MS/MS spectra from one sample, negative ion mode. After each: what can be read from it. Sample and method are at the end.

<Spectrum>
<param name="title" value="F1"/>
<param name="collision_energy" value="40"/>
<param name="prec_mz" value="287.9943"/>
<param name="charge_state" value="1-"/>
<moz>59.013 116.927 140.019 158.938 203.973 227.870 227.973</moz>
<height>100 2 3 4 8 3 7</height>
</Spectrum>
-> Ranked ion formulas (unconfirmed): C8H6N3O7S- (score 0.09, explains 69%). tR 717 s.

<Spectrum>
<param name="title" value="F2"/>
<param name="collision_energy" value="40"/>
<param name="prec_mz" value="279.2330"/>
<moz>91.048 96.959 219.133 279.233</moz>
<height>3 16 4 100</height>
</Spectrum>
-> Best ion formula, uncertain: C18H31O2-. tR 717 s.

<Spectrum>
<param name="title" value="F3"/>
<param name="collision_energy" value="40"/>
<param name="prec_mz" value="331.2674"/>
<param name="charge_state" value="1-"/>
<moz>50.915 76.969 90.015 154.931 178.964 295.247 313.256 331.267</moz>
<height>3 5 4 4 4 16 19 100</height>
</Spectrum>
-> Losses from the precursor: H2O to 313.256. Best ion formula, uncertain: C19H39O2S-. A better scan would help confirm this. tR 717 s.

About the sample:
Organism or sample type: Homo sapiens
Acquired on: Thermo Q Exactive HF hybrid Orbitrap
Sample metadata: material: A549 cells; strain: A549; time: 4 days; treatment: mock infection (DMEM only)
Data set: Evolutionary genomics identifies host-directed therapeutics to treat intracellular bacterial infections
